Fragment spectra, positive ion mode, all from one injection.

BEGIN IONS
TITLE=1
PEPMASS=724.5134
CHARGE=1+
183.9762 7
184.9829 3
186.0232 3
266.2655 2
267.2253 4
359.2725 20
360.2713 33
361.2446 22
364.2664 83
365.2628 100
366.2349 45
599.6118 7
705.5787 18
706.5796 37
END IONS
Tentative composition C41H73NO7P+. The selected precursor is its M+2 isotope peak. Eluted at 53.2 min.

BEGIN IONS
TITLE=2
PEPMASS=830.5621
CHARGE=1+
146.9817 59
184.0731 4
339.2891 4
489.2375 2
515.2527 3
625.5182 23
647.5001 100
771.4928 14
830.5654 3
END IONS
Ion C46H82NNaO8P+, likely [M+Na]+ of C46H82NO8P; structure open. Eluted at 53.2 min.
Annotated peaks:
  m/z 830.5654 C46H82NNaO8P+ (precursor)
  m/z 771.4928 C43H73NaO8P+
  m/z 339.2891 C21H39O3+
  m/z 146.9817 C2H5NaO4P+

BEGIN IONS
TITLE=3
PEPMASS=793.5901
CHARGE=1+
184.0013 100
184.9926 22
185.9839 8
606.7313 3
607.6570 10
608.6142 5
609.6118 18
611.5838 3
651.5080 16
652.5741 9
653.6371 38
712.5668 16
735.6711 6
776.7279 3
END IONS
Tentative composition C46H83NO7P+. The selected precursor is its M+1 isotope peak. Eluted at 53.4 min.

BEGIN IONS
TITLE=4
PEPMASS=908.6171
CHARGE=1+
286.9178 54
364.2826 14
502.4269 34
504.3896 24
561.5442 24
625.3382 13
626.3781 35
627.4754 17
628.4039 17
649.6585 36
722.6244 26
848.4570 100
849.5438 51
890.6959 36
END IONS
Tentative composition C47H91NO13P+. This scan alone may not settle the call. Eluted at 53.5 min.

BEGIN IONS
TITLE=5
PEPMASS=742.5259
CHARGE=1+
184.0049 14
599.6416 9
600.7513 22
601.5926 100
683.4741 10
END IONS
Tentative composition C41H75NO8P+. The selected precursor is its M+2 isotope peak. Eluted at 53.6 min.

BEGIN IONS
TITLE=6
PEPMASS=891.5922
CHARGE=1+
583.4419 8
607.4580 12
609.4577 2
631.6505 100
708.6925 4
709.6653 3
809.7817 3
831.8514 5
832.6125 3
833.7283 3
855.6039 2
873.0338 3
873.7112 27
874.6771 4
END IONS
Tentative composition C47H88O13P+. Another ion of the same compound would help confirm this. Some main peaks are unassigned, so the spectrum may be mixed. Eluted at 53.6 min.

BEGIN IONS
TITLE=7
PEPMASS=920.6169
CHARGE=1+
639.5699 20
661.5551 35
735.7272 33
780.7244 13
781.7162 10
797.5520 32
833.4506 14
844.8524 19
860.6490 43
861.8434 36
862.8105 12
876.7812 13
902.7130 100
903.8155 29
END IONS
Tentative composition C48H91NO13P+. Some main peaks are unassigned, so the spectrum may be mixed. Eluted at 53.6 min.

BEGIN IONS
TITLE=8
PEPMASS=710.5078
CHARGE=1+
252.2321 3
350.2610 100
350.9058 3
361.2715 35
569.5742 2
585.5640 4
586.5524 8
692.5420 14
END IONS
The ion is C40H73NO7P+. This scan alone may not settle the call. Eluted at 53.7 min.
Annotated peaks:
  m/z 586.5524 C39H72NO2+
  m/z 361.2715 C23H37O3+

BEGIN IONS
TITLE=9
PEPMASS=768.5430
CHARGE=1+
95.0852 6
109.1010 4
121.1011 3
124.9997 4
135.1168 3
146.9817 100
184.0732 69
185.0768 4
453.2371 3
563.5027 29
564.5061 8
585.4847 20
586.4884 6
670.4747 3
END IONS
Ion C41H80NNaO8P+, likely [M+Na]+ of C41H80NO8P; structure open. Eluted at 53.7 min.
Annotated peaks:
  m/z 146.9817 C2H5NaO4P+
  m/z 109.1010 C8H13+
  m/z 95.0852 C7H11+

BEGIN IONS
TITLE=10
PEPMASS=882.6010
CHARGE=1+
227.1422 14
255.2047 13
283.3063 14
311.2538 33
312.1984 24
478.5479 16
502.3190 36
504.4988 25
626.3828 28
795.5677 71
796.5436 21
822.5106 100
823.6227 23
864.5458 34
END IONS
Tentative composition C45H89NO13P+. Eluted at 54.0 min.

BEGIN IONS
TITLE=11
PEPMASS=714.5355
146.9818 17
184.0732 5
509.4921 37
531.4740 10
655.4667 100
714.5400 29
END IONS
Probably PC O-30:0, C38H78NO7P, as [M+Na]+. Eluted at 54.0 min.
Annotated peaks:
  m/z 714.5400 C38H78NNaO7P+ (precursor)
  m/z 655.4667 C35H69NaO7P+
  m/z 509.4921 C33H65O3+
  m/z 146.9818 C2H5NaO4P+

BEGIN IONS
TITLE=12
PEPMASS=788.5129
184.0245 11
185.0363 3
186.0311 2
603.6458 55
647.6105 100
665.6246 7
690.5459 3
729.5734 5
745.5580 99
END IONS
Tentative composition C43H76NNaO8P+. This scan alone may not settle the call. Some main peaks are unassigned, so the spectrum may be mixed. Eluted at 54.1 min.

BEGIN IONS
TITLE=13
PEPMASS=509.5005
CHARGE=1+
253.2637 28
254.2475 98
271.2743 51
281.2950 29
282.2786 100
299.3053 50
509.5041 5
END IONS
Likely N-[2-(tetradecanoylamino)ethyl]hexadecanamide, CCCCCCCCCCCCCCCC(=O)NCCNC(=O)CCCCCCCCCCCCC or a close isomer (C32H64N2O2, [M+H]+). Eluted at 54.1 min.
Ranked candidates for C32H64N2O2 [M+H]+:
  N-[2-(tetradecanoylamino)ethyl]hexadecanamide, CCCCCCCCCCCCCCCC(=O)NCCNC(=O)CCCCCCCCCCCCC: 79%
  other: 21%
Annotated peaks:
  m/z 509.5041 C32H65N2O2+ (precursor)
  m/z 299.3053 C18H39N2O+
  m/z 282.2786 C18H36NO+
  m/z 281.2950 C18H37N2+
  m/z 271.2743 C16H35N2O+
  m/z 254.2475 C16H32NO+
  m/z 253.2637 C16H33N2+

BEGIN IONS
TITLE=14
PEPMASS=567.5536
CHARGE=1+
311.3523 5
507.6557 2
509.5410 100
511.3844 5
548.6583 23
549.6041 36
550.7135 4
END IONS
Reads as inorganic or metal-containing ion. This scan alone may not settle the call. Eluted at 54.3 min.

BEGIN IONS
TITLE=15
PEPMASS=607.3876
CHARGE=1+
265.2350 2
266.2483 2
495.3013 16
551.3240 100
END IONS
Tentative composition C38H56O4P+. This scan alone may not settle the call. Eluted at 54.3 min.

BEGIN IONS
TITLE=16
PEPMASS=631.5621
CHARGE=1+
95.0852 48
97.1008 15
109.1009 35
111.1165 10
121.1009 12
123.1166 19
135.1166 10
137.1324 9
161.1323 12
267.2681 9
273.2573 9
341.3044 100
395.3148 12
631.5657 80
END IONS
Ion C41H75O4+, likely [M+H-H2O]+ of C41H76O5; structure open. Eluted at 54.3 min.
Annotated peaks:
  m/z 631.5657 C41H75O4+ (precursor)
  m/z 395.3148 C24H43O4+
  m/z 341.3044 C21H41O3+
  m/z 273.2573 C20H33+
  m/z 267.2681 C18H35O+
  m/z 161.1323 C12H17+
  m/z 137.1324 C10H17+
  m/z 135.1166 C10H15+
  m/z 123.1166 C9H15+
  m/z 121.1009 C9H13+
  m/z 111.1165 C8H15+
  m/z 109.1009 C8H13+
  m/z 97.1008 C7H13+
  m/z 95.0852 C7H11+

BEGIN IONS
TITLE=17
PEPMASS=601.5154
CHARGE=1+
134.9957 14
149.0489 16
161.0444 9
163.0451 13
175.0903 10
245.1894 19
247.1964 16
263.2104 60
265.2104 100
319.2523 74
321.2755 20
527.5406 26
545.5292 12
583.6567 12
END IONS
Tentative composition C39H69O4+. This scan alone may not settle the call. Some main peaks are unassigned, so the spectrum may be mixed. Eluted at 54.4 min.

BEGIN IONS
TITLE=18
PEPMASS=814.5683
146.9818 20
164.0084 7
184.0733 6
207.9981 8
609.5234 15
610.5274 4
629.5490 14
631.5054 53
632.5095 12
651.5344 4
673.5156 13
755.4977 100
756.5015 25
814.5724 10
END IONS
Probably PC O-38:6, C46H82NO7P, as [M+Na]+. Eluted at 54.4 min.
Annotated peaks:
  m/z 814.5724 C46H82NNaO7P+ (precursor)
  m/z 755.4977 C43H73NaO7P+
  m/z 207.9981 C3H8NNaO6P+
  m/z 164.0084 C2H8NNaO4P+
  m/z 146.9818 C2H5NaO4P+

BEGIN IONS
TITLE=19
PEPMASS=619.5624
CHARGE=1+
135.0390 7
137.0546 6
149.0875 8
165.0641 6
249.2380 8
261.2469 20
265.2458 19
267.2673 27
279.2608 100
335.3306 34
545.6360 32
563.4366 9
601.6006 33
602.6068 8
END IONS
The ion is C40H75O4+. This scan alone may not settle the call. Eluted at 54.5 min.

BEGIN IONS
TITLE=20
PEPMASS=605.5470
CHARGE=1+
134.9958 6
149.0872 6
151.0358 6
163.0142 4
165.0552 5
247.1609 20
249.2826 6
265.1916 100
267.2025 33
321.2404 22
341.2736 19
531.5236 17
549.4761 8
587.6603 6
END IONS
The ion is C39H73O4+. This scan alone may not settle the call. Eluted at 54.5 min.

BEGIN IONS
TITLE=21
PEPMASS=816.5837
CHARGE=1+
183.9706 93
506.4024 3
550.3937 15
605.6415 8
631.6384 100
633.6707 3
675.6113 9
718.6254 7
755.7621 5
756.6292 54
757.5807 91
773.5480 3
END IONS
Tentative composition C46H84NNaO7P+. Another ion of the same compound would help confirm this. Eluted at 54.6 min.

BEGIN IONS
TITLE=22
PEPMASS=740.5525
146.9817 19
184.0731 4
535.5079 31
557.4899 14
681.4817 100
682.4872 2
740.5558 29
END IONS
A weak lead: PC O-32:1, C40H80NO7P, [M+Na]+. Eluted at 54.6 min.
Annotated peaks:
  m/z 740.5558 C40H80NNaO7P+ (precursor)
  m/z 681.4817 C37H71NaO7P+
  m/z 535.5079 C35H67O3+
  m/z 146.9817 C2H5NaO4P+

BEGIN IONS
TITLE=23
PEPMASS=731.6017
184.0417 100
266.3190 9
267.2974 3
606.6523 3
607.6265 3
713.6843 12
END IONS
The ion is C41H84N2O6P+. This scan alone may not settle the call. Some main peaks are unassigned, so the spectrum may be mixed. Eluted at 54.6 min.

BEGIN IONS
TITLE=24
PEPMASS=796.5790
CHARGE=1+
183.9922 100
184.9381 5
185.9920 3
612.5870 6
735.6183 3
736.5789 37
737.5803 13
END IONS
Tentative composition C45H83NO8P+. This scan alone may not settle the call. Eluted at 54.6 min.
Annotated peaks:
  m/z 736.5789 C44H81O6P+•
  m/z 183.9922 C7H5O4P+•

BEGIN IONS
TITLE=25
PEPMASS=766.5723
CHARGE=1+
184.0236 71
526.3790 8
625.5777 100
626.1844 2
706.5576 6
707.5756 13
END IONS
Tentative composition C44H81NO7P+. This scan alone may not settle the call. Eluted at 54.9 min.

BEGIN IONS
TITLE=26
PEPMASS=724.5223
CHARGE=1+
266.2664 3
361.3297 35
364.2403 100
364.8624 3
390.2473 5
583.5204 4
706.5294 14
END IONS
Tentative composition C41H75NO7P+. This scan alone may not settle the call. Eluted at 54.9 min.
Annotated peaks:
  m/z 361.3297 C21H45O4+

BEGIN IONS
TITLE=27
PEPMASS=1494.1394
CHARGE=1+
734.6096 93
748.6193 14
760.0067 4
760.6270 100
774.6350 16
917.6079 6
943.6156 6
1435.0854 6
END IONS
Tentative composition C80H164N2NaO16P2+. Another ion of the same compound would help confirm this. Some main peaks are unassigned, so the spectrum may be mixed. Eluted at 55.0 min.

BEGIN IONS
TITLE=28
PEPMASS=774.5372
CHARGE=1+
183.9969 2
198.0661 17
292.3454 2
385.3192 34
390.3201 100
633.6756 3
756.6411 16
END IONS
Tentative composition C45H77NO7P+. This scan alone may not settle the call. Eluted at 55.3 min.

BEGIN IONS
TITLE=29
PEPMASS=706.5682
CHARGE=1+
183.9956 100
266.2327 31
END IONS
Tentative composition C39H81NO7P+. This scan alone may not settle the call. Eluted at 55.3 min.

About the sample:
Organism or sample type: Homo sapiens
Acquired on: LTQ Orbitrap Velos
Time: 18 hours
Treatment: MERS-CoV delta16 mutant infection
Material: Calu-3 2B4 cells
Method: lipidomics, positive mode
Data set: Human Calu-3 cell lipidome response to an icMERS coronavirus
